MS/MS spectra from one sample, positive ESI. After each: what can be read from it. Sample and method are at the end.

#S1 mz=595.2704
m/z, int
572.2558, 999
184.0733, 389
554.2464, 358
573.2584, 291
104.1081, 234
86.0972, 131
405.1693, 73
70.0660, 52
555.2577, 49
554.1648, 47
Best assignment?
By mass alone: 104.1081 C5H14NO+, 86.0972 C5H12N+, 70.0660 C4H8N+. Observed at 3.7 min.

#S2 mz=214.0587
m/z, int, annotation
90.0549, 999, C3H8NO2+ (loss of C3H5KN2O)
126.0221, 149, 
70.0654, 102, C4H8N+ (loss of C2H5KN2O3)
74.0061, 102, 
74.0966, 86, C4H12N+ (loss of C2HKN2O3)
214.0576, 77, C6H13KN3O3+ precursor
120.0115, 70, 
84.0809, 66, C5H10N+ (loss of CH3KN2O3)
96.9220, 64, 
130.0501, 56, C5H8NO3+ (loss of CH5KN2)
Which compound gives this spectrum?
[M+K]+ of C6H13N3O3; best candidate, uncertain: Citrulline, NC(=O)NCCCC(N)C(=O)O. The call may need more than this one scan. (p = 0.59). Observed at 0.4 min.
Chance of each structure for C6H13N3O3 [M+K]+: Citrulline, NC(=O)NCCCC(N)C(=O)O, p=0.59; not listed, p=0.41

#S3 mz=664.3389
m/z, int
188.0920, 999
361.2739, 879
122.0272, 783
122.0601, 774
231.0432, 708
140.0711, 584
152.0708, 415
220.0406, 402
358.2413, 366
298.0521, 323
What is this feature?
By mass alone: 140.0711 C7H10NO2+. Observed at 5.0 min.

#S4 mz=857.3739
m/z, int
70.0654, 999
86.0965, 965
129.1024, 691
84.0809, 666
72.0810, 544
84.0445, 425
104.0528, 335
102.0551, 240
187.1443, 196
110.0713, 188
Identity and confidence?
By mass alone: 102.0551 C4H8NO2+, 86.0965 C5H12N+, 84.0809 C5H10N+, 84.0445 C4H6NO+, 72.0810 C4H10N+, 70.0654 C4H8N+. Observed at 3.2 min.

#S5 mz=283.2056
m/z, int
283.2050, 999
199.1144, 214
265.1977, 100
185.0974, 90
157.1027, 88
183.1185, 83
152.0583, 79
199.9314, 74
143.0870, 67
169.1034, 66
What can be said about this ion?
Best ion formula, uncertain: C20H27O+. This scan alone may not settle the call. Observed at 3.9 min.

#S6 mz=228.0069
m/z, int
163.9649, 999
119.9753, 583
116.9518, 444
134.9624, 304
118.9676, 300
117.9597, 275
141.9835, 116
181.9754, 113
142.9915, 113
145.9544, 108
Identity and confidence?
Likely inorganic or metal-containing ion. (p = 0.80). Observed at 7.8 min.

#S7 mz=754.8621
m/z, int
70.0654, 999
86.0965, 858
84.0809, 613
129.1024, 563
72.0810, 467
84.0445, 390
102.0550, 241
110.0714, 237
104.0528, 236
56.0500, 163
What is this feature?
By mass alone: 102.0550 C4H8NO2+, 86.0965 C5H12N+, 84.0809 C5H10N+, 84.0445 C4H6NO+, 72.0810 C4H10N+, 70.0654 C4H8N+, 56.0500 C3H6N+. Observed at 3.2 min.

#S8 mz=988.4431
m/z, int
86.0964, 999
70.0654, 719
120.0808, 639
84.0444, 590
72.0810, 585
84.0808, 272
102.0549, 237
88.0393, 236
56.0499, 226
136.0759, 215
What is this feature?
By mass alone: 120.0808 C8H10N+, 102.0549 C4H8NO2+, 88.0393 C3H6NO2+, 86.0964 C5H12N+, 84.0808 C5H10N+, 84.0444 C4H6NO+, 72.0810 C4H10N+, 70.0654 C4H8N+, 56.0499 C3H6N+. Observed at 4.1 min.

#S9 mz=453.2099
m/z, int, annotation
231.1742, 999, C16H23O+
277.1790, 642, C17H25O3+ (loss of C6H8O6)
213.1639, 247, C16H21+
232.1778, 195, 
123.0806, 188, C8H11O+
85.0286, 169, C4H5O2+
173.1351, 144, 
278.1869, 134, C17H26O3+•
121.1027, 128, 
104.1078, 121, 
Best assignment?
Likely formula C23H32O9 ([M+H]+, ion C23H33O9+). (p = 0.82). Observed at 3.3 min.
Chance of each structure for C23H32O9 [M+H]+: CC1(C(=O)OC2OC(C(=O)O)C(O)C(O)C2O)CCCC2(C)C3CCC(=O)C=C3CCC12 (in silico), p=0.14; not listed, p=0.86

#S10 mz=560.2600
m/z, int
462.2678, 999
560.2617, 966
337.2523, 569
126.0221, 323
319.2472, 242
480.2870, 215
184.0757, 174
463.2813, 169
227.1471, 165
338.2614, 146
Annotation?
Unknown. Observed at 3.7 min.

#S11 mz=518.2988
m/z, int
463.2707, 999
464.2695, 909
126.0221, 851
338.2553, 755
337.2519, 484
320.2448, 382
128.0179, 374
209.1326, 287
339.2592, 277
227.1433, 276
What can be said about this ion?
Neutral losses: 3 H2O to 464.2695. Observed at 3.7 min.

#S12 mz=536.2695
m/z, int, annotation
148.0040, 999, 
518.2547, 166, C26H41NNaO6S+ (loss of H2O)
411.2502, 164, C24H36NaO4+ (loss of C2H7NO3S)
536.2672, 86, C26H43NNaO7S+ precursor
393.2474, 61, C23H37O3S+ (loss of C3H6NNaO4)
519.2676, 61, 
136.0636, 60, 
412.2621, 58, 
520.2733, 22, 
86.0970, 21, 
Annotation?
[M+Na]+ of C26H43NO7S; a weak lead is CC(CCC(=O)NCCS(=O)(=O)O)C1CCC2C3C(O)CC4CC(O)CCC4(C)C3CC(=O)C12C or something close to it. Class: Steroids and steroid derivatives. (p = 0.64). Observed at 3.4 min.

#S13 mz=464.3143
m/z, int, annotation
292.2991, 999, C20H38N+ (loss of C3H9O6P)
310.3094, 634, C20H40NO+ (loss of C3H7O5P)
183.0419, 541, C5H12O5P+
464.3139, 360, C23H47NO6P+ precursor
155.0104, 346, C3H8O5P+
339.2891, 317, C21H39O3+ (loss of C2H8NO3P)
293.3025, 253, 
446.3030, 245, C23H45NO5P+ (loss of H2O)
98.9841, 176, H4O4P+
311.3126, 175, 
Identity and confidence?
A weak lead: LPE O-18:2, C23H46NO6P, [M+H]+. (p = 0.55). Observed at 5.3 min.

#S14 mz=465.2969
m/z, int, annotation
183.0419, 999, C5H12O5P+
339.2892, 577, C21H39O3+ (loss of C2H7O4P)
155.0104, 443, C3H8O5P+
98.9841, 213, H4O4P+
340.2926, 184, 
127.0156, 144, C2H8O4P+
69.0702, 121, C5H9+
95.0855, 112, C7H11+
83.0856, 101, C6H11+
81.0700, 93, C6H9+
Identity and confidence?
[M+H]+ of C23H45O7P; a weak lead is CCCCCCCCC=CCCCCCCCC(=O)OCC(O)COP(=O)(O)OCC or something close to it. (p = 0.52). Observed at 5.4 min.
Chance of each structure for C23H45O7P [M+H]+: CCCCCCCCC=CCCCCCCCC(=O)OCC(O)COP(=O)(O)OCC, p=0.46; CCCCCCCCC=CCCCCCCCC(=O)OCC(O)COP(=O)(OC)OC, p=0.10; not listed, p=0.44

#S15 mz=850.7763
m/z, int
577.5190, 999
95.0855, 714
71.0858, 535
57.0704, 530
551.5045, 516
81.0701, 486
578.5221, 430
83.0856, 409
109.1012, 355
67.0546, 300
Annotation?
Best ion formula, uncertain: C53H102NO6+. Observed at 7.6 min.

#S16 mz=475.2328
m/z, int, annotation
171.1169, 999, C13H15+
299.1991, 287, C20H27O2+ (loss of C6H8O6)
172.1203, 181, 
253.1945, 165, C19H25+
145.1030, 110, 
183.1195, 107, 
300.2083, 92, 
157.1025, 40, 
155.0864, 32, 
399.2520, 27, 
Identity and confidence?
Likely formula C26H34O8 ([M+H]+, ion C26H35O8+). (p = 0.90). Observed at 3.9 min.

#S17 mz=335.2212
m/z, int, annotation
299.1995, 999, C20H27O2+ (loss of 2 H2O)
81.0700, 762, C6H9+
67.0545, 708, C5H7+
93.0699, 591, C7H9+
131.0859, 564, C10H11+
105.0699, 540, C8H9+
95.0855, 509, C7H11+
145.1013, 508, C11H13+ (loss of C9H18O4)
119.0856, 488, C9H11+
317.2101, 445, C20H29O3+ (loss of H2O)
Which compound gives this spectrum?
Composition C20H31O4+; not identified further. This scan alone may not settle the call. (p = 0.96). Observed at 3.9 min.

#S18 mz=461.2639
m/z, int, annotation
461.2640, 999, C21H43NaO7P+ precursor
148.9975, 640, C2H7NaO4P+
313.2728, 235, C19H37O3+ (loss of C2H6NaO4P)
57.0704, 95, C4H9+
71.0858, 71, C5H11+
223.0344, 69, C5H13NaO6P+
353.2655, 56, C19H38NaO4+ (loss of C2H5O3P)
314.2764, 49, 
443.2544, 46, C21H41NaO6P+ (loss of H2O)
95.0856, 42, C7H11+
What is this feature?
[M+Na]+ of C21H43O7P; a weak lead is CCCCCCCCCCCCCCCC(=O)OCC(O)COP(=O)(O)OCC or something close to it. Class: Glycerophospholipids. (p = 0.53). Observed at 7.7 min.
Chance of each structure for C21H43O7P [M+Na]+: CCCCCCCCCCCCCCCC(=O)OCC(O)COP(=O)(O)OCC, p=0.53; CCCCCCCCCCCCCCCC(=O)OCC(O)COP(=O)(OC)OC, p=0.24; not listed, p=0.23

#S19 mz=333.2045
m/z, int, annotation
121.1013, 999, C9H13+
315.1950, 617, C20H27O3+ (loss of H2O)
297.1839, 401, C20H25O2+ (loss of 2 H2O)
163.0754, 225, C10H11O2+ (loss of C10H18O2)
93.0699, 207, C7H9+
135.1171, 198, C10H15+ (loss of C10H14O4)
333.2025, 195, C20H29O4+ precursor
95.0855, 191, C7H11+
81.0701, 190, C6H9+
177.0914, 185, C11H13O2+ (loss of C9H16O2)
Best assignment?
Best ion formula, uncertain: C20H29O4+. (p = 0.77). Observed at 4.9 min.

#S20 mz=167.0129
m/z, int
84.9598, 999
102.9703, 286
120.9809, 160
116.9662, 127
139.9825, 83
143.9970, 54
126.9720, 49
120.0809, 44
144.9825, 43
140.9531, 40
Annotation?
Probably not a sample metabolite as such: calcium adduct ion, CaC5H7N2O2+. (p = 0.86). Observed at 9.0 min.

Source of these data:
Organism: Mus musculus
Acquired on: Q-Exactive
Preparation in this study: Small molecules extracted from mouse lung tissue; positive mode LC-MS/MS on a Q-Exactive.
This injection: material: lung tissue; medium: high-fat diet; genotype: LDLR knockout; setting: On counter; time: 6 weeks; latitude and longitude as deposited: 32.84 N, 117.26 W; treatment: air control; method: positive mode LC-MS/MS, Q-Exactive
Dataset: Mouse Lung Tissue Extract
